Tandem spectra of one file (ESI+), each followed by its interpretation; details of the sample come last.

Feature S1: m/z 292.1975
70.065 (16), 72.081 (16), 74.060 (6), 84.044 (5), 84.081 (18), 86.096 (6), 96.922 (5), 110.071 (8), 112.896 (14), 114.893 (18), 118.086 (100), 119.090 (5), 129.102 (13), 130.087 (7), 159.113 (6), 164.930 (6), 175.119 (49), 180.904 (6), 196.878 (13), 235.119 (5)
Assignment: Tentative composition C11H26N5O4+. This ion alone may not settle the call. Estimated probability 0.84. Retention 0.2 min.
Fragment ions: 70.065: C4H8N+ | 72.081: C4H10N+ | 74.060: C3H8NO+ | 84.044: C4H6NO+ | 84.081: C5H10N+ | 86.096: C5H12N+ | 110.071: C5H8N3+ (loss of C6H18N2O4) | 118.086: C5H12NO2+ (loss of C6H14N4O2) | 129.102: C6H13N2O+ (loss of C5H13N3O3) | 130.087: C6H12NO2+ (loss of C5H14N4O2) | 159.113: C7H15N2O2+ (loss of C4H11N3O2) | 175.119: C6H15N4O2+ (loss of C5H11NO2)

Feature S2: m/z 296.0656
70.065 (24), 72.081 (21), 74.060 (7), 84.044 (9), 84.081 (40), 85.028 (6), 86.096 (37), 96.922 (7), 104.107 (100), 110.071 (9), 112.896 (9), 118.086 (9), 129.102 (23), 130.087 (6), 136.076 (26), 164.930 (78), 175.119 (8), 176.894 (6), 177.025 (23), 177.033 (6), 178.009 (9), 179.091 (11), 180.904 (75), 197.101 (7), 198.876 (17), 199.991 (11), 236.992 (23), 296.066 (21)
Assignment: Precursor loses C3H9N to 236.992. By mass alone: 130.087 C6H12NO2+, 129.102 C6H13N2O+, 118.086 C5H12NO2+, 110.071 C5H8N3+, 104.107 C5H14NO+, 86.096 C5H12N+, 85.028 C4H5O2+, 84.081 C5H10N+, 84.044 C4H6NO+, 74.060 C3H8NO+, 72.081 C4H10N+, 70.065 C4H8N+. No formula scored well. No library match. Retention 0.2 min.

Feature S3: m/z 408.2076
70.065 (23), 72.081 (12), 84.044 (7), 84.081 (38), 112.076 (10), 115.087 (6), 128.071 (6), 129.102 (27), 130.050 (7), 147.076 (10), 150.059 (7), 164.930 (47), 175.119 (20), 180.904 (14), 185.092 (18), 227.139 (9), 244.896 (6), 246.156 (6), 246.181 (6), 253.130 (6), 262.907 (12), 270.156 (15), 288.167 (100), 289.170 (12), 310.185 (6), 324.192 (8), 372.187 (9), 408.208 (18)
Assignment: By mass alone: 147.076 C5H11N2O3+, 130.050 C5H8NO3+, 129.102 C6H13N2O+, 128.071 C6H10NO2+, 115.087 C5H11N2O+, 112.076 C6H10NO+, 84.081 C5H10N+, 84.044 C4H6NO+, 72.081 C4H10N+, 70.065 C4H8N+. No formula scored well. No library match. Retention 0.3 min.

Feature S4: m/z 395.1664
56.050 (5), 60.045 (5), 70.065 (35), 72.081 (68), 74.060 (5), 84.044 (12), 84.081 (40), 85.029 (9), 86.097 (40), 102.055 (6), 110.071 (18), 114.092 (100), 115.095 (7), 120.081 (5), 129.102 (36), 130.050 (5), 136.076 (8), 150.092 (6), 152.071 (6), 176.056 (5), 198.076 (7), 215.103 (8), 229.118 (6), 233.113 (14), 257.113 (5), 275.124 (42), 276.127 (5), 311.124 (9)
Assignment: Tentative composition C15H27N2O10+. Estimated probability 0.69. Retention 0.4 min.
Chance of each structure for C15H26N2O10 [M+H]+: 0.20 CC(C)C(NCC1(O)OCC(O)C(O)C1O)C(=O)NC(CC(=O)O)C(=O)O | 0.04 CC(C)C(NC(=O)C(N)CC(=O)OC1OC(CO)C(O)C(O)C1O)C(=O)O (in silico) | 0.76 other
Fragment ions: 56.050: C3H6N+ | 60.045: C2H6NO+ | 70.065: C4H8N+ | 72.081: C4H10N+ | 74.060: C3H8NO+ | 84.044: C4H6NO+ | 84.081: C5H10N+ | 85.029: C4H5O2+ | 86.097: C5H12N+ | 102.055: C4H8NO2+ | 114.092: C6H12NO+ | 120.081: C8H10N+ | 129.102: C6H13N2O+ | 130.050: C5H8NO3+ | 136.076: C8H10NO+ | 150.092: C9H12NO+ | 152.071: C8H10NO2+ | 176.056: C6H10NO5+ | 198.076: C9H12NO4+ (loss of C6H15NO6) | 215.103: C9H15N2O4+ (loss of C6H12O6) | 229.118: C10H17N2O4+ (loss of C5H10O6) | 233.113: C9H17N2O5+ (loss of C6H10O5) | 257.113: C11H17N2O5+ (loss of C4H10O5) | 275.124: C11H19N2O6+ (loss of C4H8O4) | 311.124: C14H19N2O6+ (loss of CH8O4)

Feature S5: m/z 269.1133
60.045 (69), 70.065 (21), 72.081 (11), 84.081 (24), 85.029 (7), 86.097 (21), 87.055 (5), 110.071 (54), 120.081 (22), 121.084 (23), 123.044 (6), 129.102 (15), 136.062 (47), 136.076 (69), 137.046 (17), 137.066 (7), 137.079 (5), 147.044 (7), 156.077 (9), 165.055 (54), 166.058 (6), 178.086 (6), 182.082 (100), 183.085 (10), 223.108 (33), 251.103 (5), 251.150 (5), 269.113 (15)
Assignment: [M+H]+ of C12H16N2O5; a weak lead is Ser-Tyr, NC(CO)C(=O)NC(Cc1ccc(O)cc1)C(=O)O or something close to it. Likely class: Carboxylic acids and derivatives. Estimated probability 0.55. Retention 0.4 min.
Chance of each structure for C12H16N2O5 [M+H]+: 0.55 Ser-Tyr, NC(CO)C(=O)NC(Cc1ccc(O)cc1)C(=O)O | 0.45 other
Fragment ions: 60.045: C2H6NO+ | 70.065: C4H8N+ (loss of C8H9NO5) | 72.081: C4H10N+ (loss of C8H7NO5) | 84.081: C5H10N+ (loss of C7H7NO5) | 85.029: C4H5O2+ (loss of C8H12N2O3) | 86.097: C5H12N+ (loss of C7H5NO5) | 87.055: C3H7N2O+ (loss of C9H10O4) | 120.081: C8H10N+ (loss of C4H7NO5) | 123.044: C7H7O2+ (loss of C5H10N2O3) | 129.102: C6H13N2O+ (loss of C6H4O4) | 136.076: C8H10NO+ (loss of C4H7NO4) | 147.044: C9H7O2+ (loss of C3H10N2O3) | 165.055: C9H9O3+ (loss of C3H8N2O2) | 178.086: C10H12NO2+ (loss of C2H5NO3) | 182.082: C9H12NO3+ (loss of C3H5NO2) | 223.108: C11H15N2O3+ (loss of CH2O2) | 251.103: C12H15N2O4+ (loss of H2O) | 269.113: C12H17N2O5+ (precursor)

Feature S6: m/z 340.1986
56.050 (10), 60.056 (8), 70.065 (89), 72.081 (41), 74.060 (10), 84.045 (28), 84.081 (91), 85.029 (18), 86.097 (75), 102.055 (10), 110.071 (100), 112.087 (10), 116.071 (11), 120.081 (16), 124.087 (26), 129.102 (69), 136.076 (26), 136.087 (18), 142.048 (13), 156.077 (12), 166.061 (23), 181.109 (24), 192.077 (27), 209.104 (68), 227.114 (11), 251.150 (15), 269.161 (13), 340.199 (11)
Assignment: [M+H]+ of C15H25N5O4; a weak lead is CCC(C)C(NC(=O)C(Cc1cnc[nH]1)NC(=O)C(C)N)C(=O)O or something close to it. Likely class: Polypeptides. Estimated probability 0.51. Retention 0.4 min.
Chance of each structure for C15H25N5O4 [M+H]+: 0.12 CCC(C)C(NC(=O)C(Cc1cnc[nH]1)NC(=O)C(C)N)C(=O)O | 0.88 other
Fragment ions: 56.050: C3H6N+ | 70.065: C4H8N+ | 72.081: C4H10N+ | 74.060: C3H8NO+ | 84.045: C4H6NO+ | 84.081: C5H10N+ | 85.029: C4H5O2+ | 86.097: C5H12N+ | 102.055: C4H8NO2+ | 110.071: C5H8N3+ | 112.087: C5H10N3+ | 116.071: C5H10NO2+ | 120.081: C8H10N+ | 124.087: C6H10N3+ | 129.102: C6H13N2O+ | 136.076: C8H10NO+ | 136.087: C7H10N3+ | 156.077: C6H10N3O2+ (loss of C9H16N2O2) | 166.061: C7H8N3O2+ (loss of C8H18N2O2) | 181.109: C8H13N4O+ (loss of C7H13NO3) | 192.077: C9H10N3O2+ (loss of C6H16N2O2) | 209.104: C9H13N4O2+ (loss of C6H13NO2) | 227.114: C9H15N4O3+ (loss of C6H11NO) | 251.150: C12H19N4O2+ (loss of C3H7NO2) | 269.161: C12H21N4O3+ (loss of C3H5NO) | 340.199: C15H26N5O4+ (precursor)

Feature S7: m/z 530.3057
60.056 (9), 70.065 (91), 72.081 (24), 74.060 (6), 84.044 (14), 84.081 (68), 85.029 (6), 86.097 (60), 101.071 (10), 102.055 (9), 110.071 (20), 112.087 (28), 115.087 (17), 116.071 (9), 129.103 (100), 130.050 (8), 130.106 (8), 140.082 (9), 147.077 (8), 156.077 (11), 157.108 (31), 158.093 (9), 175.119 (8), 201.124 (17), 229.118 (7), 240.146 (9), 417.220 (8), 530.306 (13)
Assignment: By mass alone: 158.093 C6H12N3O2+, 157.108 C6H13N4O+, 156.077 C6H10N3O2+, 147.077 C5H11N2O3+, 140.082 C6H10N3O+, 130.050 C5H8NO3+, 129.103 C6H13N2O+, 116.071 C5H10NO2+, 115.087 C5H11N2O+, 112.087 C5H10N3+, 110.071 C5H8N3+, 102.055 C4H8NO2+, 101.071 C4H9N2O+, 86.097 C5H12N+, 85.029 C4H5O2+, 84.081 C5H10N+, 84.044 C4H6NO+, 74.060 C3H8NO+, 72.081 C4H10N+, 70.065 C4H8N+. No formula scored well. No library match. Retention 0.5 min.

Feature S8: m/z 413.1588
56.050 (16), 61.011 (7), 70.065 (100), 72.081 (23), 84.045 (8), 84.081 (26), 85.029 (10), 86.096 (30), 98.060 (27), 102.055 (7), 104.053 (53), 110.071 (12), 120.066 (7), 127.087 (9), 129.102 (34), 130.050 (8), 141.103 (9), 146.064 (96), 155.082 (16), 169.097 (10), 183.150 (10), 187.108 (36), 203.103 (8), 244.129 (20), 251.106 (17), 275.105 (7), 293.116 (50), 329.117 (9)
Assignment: Precursor loses C6H10O5 to 251.106. By mass alone: 169.097 C8H13N2O2+, 155.082 C7H11N2O2+, 141.103 C7H13N2O+, 130.050 C5H8NO3+, 129.102 C6H13N2O+, 127.087 C6H11N2O+, 120.066 C4H10NO3+, 110.071 C5H8N3+, 102.055 C4H8NO2+, 98.060 C5H8NO+, 86.096 C5H12N+, 85.029 C4H5O2+, 84.081 C5H10N+, 84.045 C4H6NO+, 72.081 C4H10N+, 70.065 C4H8N+, 56.050 C3H6N+. Ranked ion formulas (unconfirmed): C15H29N2O9S+ 0.15. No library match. Retention 0.7 min.

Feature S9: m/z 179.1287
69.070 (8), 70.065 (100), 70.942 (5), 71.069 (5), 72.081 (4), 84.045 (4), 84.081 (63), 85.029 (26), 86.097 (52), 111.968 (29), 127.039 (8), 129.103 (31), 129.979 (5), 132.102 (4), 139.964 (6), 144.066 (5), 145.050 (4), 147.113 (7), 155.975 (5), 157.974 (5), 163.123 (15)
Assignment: By mass alone: 86.097 C5H12N+, 84.081 C5H10N+, 70.065 C4H8N+. No formula scored well. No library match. Retention 0.8 min.

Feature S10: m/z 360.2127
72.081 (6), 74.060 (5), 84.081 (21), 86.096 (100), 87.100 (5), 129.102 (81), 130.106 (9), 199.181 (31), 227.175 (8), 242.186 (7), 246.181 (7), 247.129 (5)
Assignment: Ion C16H30N3O6+, likely [M+H]+ of C16H29N3O6; structure open. Estimated probability 0.94. Retention 1.0 min.
Chance of each structure for C16H29N3O6 [M+H]+: 0.11 Ile-Ile-Asp, CCC(C)C(N)C(=O)NC(C(=O)NC(CC(=O)O)C(=O)O)C(C)CC | 0.09 Ile-Leu-Asp, CCC(C)C(N)C(=O)NC(CC(C)C)C(=O)NC(CC(=O)O)C(=O)O | 0.08 Leu-Ile-Asp, CCC(C)C(NC(=O)C(N)CC(C)C)C(=O)NC(CC(=O)O)C(=O)O | 0.06 Leu-Leu-Asp, CC(C)CC(N)C(=O)NC(CC(C)C)C(=O)NC(CC(=O)O)C(=O)O | 0.66 other
Fragment ions: 72.081: C4H10N+ | 74.060: C3H8NO+ | 84.081: C5H10N+ | 86.096: C5H12N+ | 129.102: C6H13N2O+ | 199.181: C11H23N2O+ (loss of C5H7NO5) | 227.175: C12H23N2O2+ (loss of C4H7NO4) | 242.186: C12H24N3O2+ (loss of C4H6O4) | 246.181: C11H24N3O3+ (loss of C5H6O3) | 247.129: C10H19N2O5+ (loss of C6H11NO)

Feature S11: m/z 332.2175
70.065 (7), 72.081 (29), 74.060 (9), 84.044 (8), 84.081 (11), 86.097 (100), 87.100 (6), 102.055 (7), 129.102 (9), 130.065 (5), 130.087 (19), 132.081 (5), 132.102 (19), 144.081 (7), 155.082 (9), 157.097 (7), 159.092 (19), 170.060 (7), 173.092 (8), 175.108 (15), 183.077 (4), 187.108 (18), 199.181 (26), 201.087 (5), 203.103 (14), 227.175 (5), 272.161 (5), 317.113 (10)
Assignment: [M+H]+ of C15H29N3O5; a weak lead is Leu-Ser-Ile, CCC(C)C(NC(=O)C(CO)NC(=O)C(N)CC(C)C)C(=O)O or something close to it. Estimated probability 0.52. Retention 1.0 min.
Fragment ions: 70.065: C4H8N+ | 72.081: C4H10N+ | 74.060: C3H8NO+ | 84.044: C4H6NO+ | 84.081: C5H10N+ | 86.097: C5H12N+ | 102.055: C4H8NO2+ | 129.102: C6H13N2O+ | 130.065: C9H8N+ | 130.087: C6H12NO2+ | 132.081: C9H10N+ | 132.102: C6H14NO2+ | 144.081: C10H10N+ (loss of C5H20N2O5) | 155.082: C7H11N2O2+ (loss of C8H19NO3) | 157.097: C7H13N2O2+ (loss of C8H17NO3) | 159.092: C10H11N2+ (loss of C5H19NO5) | 170.060: C11H8NO+ (loss of C4H22N2O4) | 173.092: C7H13N2O3+ (loss of C8H17NO2) | 175.108: C7H15N2O3+ (loss of C8H15NO2) | 187.108: C8H15N2O3+ (loss of C7H15NO2) | 199.181: C11H23N2O+ (loss of C4H7NO4) | 201.087: C8H13N2O4+ (loss of C7H17NO) | 203.103: C8H15N2O4+ (loss of C7H15NO) | 227.175: C12H23N2O2+ (loss of C3H7NO3) | 272.161: C12H22N3O4+ (loss of C3H8O)

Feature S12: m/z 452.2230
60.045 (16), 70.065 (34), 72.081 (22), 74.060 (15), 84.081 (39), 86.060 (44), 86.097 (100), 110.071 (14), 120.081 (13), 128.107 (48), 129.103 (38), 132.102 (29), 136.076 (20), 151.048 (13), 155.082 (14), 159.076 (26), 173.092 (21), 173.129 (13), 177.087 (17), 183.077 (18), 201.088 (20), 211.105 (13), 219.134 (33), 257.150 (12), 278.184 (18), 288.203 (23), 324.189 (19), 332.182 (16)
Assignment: Tentative composition C18H34N3O10+. A better scan would help confirm this. Estimated probability 0.74. Retention 1.1 min.
Fragment ions: 60.045: C2H6NO+ | 70.065: C4H8N+ | 72.081: C4H10N+ | 74.060: C3H8NO+ | 84.081: C5H10N+ | 86.060: C4H8NO+ | 86.097: C5H12N+ | 110.071: C5H8N3+ | 120.081: C8H10N+ | 128.107: C7H14NO+ | 129.103: C6H13N2O+ | 132.102: C6H14NO2+ | 136.076: C8H10NO+ | 155.082: C7H11N2O2+ | 159.076: C6H11N2O3+ | 173.092: C7H13N2O3+ | 173.129: C8H17N2O2+ | 177.087: C6H13N2O4+ | 183.077: C8H11N2O3+ | 201.088: C8H13N2O4+ | 219.134: C9H19N2O4+ | 257.150: C12H21N2O4+ (loss of C6H13NO6) | 332.182: C14H26N3O6+ (loss of C4H8O4)

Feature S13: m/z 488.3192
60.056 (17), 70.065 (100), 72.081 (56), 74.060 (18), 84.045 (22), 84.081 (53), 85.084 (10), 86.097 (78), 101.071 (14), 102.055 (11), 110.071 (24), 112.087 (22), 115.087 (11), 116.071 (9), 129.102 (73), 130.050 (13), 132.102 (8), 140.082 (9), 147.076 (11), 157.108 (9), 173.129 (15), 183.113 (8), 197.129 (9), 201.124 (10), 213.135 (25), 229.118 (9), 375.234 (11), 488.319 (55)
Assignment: Ion C21H42N7O6+, likely [M+H]+ of C21H41N7O6; structure open. Estimated probability 0.75. Retention 1.3 min.
Fragment ions: 70.065: C4H8N+ | 72.081: C4H10N+ | 74.060: C3H8NO+ | 84.045: C4H6NO+ | 84.081: C5H10N+ | 86.097: C5H12N+ | 101.071: C4H9N2O+ | 102.055: C4H8NO2+ | 110.071: C5H8N3+ | 112.087: C5H10N3+ | 115.087: C5H11N2O+ | 116.071: C5H10NO2+ | 129.102: C6H13N2O+ | 130.050: C5H8NO3+ | 132.102: C6H14NO2+ | 140.082: C6H10N3O+ | 147.076: C5H11N2O3+ | 157.108: C6H13N4O+ | 173.129: C8H17N2O2+ | 183.113: C9H15N2O2+ | 197.129: C10H17N2O2+ | 201.124: C9H17N2O3+ | 213.135: C9H17N4O2+ | 229.118: C10H17N2O4+ | 488.319: C21H42N7O6+ (precursor)

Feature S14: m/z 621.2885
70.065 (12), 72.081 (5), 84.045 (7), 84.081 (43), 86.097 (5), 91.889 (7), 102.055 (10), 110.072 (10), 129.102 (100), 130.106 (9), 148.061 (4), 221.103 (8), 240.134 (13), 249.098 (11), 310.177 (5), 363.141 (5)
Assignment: By mass alone: 129.102 C6H13N2O+, 110.072 C5H8N3+, 102.055 C4H8NO2+, 86.097 C5H12N+, 84.081 C5H10N+, 84.045 C4H6NO+, 72.081 C4H10N+, 70.065 C4H8N+. Ranked ion formulas (unconfirmed): C28H41N6O10+ 0.09. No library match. Retention 1.3 min.

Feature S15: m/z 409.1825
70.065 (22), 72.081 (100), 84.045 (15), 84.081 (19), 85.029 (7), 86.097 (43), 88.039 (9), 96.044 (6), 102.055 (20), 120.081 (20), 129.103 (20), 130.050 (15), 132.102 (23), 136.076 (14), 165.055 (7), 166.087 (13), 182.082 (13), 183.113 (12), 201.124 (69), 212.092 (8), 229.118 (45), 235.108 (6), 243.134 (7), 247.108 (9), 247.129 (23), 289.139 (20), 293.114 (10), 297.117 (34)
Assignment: Precursor loses C6H10O5 to 247.129, C6H12O6 to 229.118. By mass alone: 166.087 C9H12NO2+, 136.076 C8H10NO+, 132.102 C6H14NO2+, 130.050 C5H8NO3+, 129.103 C6H13N2O+, 120.081 C8H10N+, 102.055 C4H8NO2+, 96.044 C5H6NO+, 88.039 C3H6NO2+, 86.097 C5H12N+, 85.029 C4H5O2+, 84.081 C5H10N+, 84.045 C4H6NO+, 72.081 C4H10N+, 70.065 C4H8N+. Ranked ion formulas (unconfirmed): C16H29N2O10+ 0.24. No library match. Retention 1.4 min.

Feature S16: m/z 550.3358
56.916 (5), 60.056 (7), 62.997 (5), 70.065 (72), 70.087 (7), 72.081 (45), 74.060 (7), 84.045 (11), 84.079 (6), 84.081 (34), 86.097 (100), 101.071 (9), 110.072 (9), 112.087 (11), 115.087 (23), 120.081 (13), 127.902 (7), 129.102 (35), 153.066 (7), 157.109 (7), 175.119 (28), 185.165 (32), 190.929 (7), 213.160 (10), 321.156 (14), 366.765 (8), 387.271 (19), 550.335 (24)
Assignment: By mass alone: 157.109 C6H13N4O+, 153.066 C7H9N2O2+, 129.102 C6H13N2O+, 120.081 C8H10N+, 115.087 C5H11N2O+, 112.087 C5H10N3+, 110.072 C5H8N3+, 101.071 C4H9N2O+, 86.097 C5H12N+, 84.081 C5H10N+, 84.045 C4H6NO+, 74.060 C3H8NO+, 72.081 C4H10N+, 70.065 C4H8N+. No formula scored well. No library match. Retention 1.5 min.

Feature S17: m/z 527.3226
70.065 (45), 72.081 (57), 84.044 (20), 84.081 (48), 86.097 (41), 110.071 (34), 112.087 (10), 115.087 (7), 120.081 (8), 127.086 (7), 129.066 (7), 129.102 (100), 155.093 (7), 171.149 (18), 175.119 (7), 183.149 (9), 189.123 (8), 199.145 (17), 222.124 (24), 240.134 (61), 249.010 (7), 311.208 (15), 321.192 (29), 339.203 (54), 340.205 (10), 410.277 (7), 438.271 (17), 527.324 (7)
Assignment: By mass alone: 171.149 C9H19N2O+, 155.093 C6H11N4O+, 129.102 C6H13N2O+, 129.066 C5H9N2O2+, 127.086 C6H11N2O+, 120.081 C8H10N+, 115.087 C5H11N2O+, 112.087 C5H10N3+, 110.071 C5H8N3+, 86.097 C5H12N+, 84.081 C5H10N+, 84.044 C4H6NO+, 72.081 C4H10N+, 70.065 C4H8N+. Ranked ion formulas (unconfirmed): C29H43N4O5+ 0.22. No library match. Retention 1.6 min.

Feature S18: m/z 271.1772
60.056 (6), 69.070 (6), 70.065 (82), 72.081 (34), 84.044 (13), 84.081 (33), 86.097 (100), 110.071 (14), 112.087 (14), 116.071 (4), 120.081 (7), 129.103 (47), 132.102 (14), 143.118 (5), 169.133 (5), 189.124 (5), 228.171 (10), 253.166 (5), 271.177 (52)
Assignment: Ion C12H23N4O3+, likely [M+H]+ of C12H22N4O3; structure open. Likely class: Carboxylic acids and derivatives. Estimated probability 0.82. Retention 1.8 min.
Fragment ions: 69.070: C5H9+ | 70.065: C4H8N+ | 72.081: C4H10N+ (loss of C8H13N3O3) | 84.044: C4H6NO+ (loss of C8H17N3O2) | 84.081: C5H10N+ (loss of C7H13N3O3) | 86.097: C5H12N+ (loss of C7H11N3O3) | 110.071: C5H8N3+ (loss of C7H15NO3) | 112.087: C5H10N3+ (loss of C7H13NO3) | 116.071: C5H10NO2+ (loss of C7H13N3O) | 120.081: C8H10N+ (loss of C4H13N3O3) | 129.103: C6H13N2O+ (loss of C6H10N2O2) | 132.102: C6H14NO2+ (loss of C6H9N3O) | 143.118: C7H15N2O+ (loss of C5H8N2O2) | 169.133: C9H17N2O+ (loss of C3H6N2O2) | 189.124: C8H17N2O3+ (loss of C4H6N2) | 228.171: C11H22N3O2+ (loss of HNCO) | 253.166: C12H21N4O2+ (loss of H2O) | 271.177: C12H23N4O3+ (precursor)

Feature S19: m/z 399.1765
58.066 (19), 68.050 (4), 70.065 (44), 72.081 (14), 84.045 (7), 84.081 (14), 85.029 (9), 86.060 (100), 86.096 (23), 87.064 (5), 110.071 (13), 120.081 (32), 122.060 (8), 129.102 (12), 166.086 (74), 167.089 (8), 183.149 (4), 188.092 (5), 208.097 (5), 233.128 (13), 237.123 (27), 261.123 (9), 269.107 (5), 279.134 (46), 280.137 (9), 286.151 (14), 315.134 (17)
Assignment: Ion C18H27N2O8+, likely [M+H]+ of C18H26N2O8; structure open. Estimated probability 0.85. Retention 1.9 min.
Chance of each structure for C18H26N2O8 [M+H]+: 0.12 CC(NC1OC(CO)C(O)C(O)C1O)C(=O)NC(Cc1ccccc1)C(=O)O (in silico) | 0.88 other
Fragment ions: 58.066: C3H8N+ | 68.050: C4H6N+ | 70.065: C4H8N+ | 72.081: C4H10N+ | 84.045: C4H6NO+ | 84.081: C5H10N+ | 85.029: C4H5O2+ | 86.060: C4H8NO+ | 86.096: C5H12N+ | 120.081: C8H10N+ | 122.060: C7H8NO+ | 129.102: C6H13N2O+ | 166.086: C9H12NO2+ | 183.149: C10H19N2O+ | 188.092: C8H14NO4+ | 208.097: C11H14NO3+ (loss of C7H13NO5) | 233.128: C13H17N2O2+ (loss of C5H10O6) | 237.123: C12H17N2O3+ (loss of C6H10O5) | 261.123: C14H17N2O3+ (loss of C4H10O5) | 279.134: C14H19N2O4+ (loss of C4H8O4) | 315.134: C17H19N2O4+ (loss of CH8O4)

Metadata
Acquired on: Q Exactive
Study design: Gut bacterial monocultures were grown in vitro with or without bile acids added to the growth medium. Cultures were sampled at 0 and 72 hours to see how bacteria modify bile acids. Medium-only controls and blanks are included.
Run type: blank
Dataset: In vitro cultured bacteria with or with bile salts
Tags: Bile acids, Mono-culture
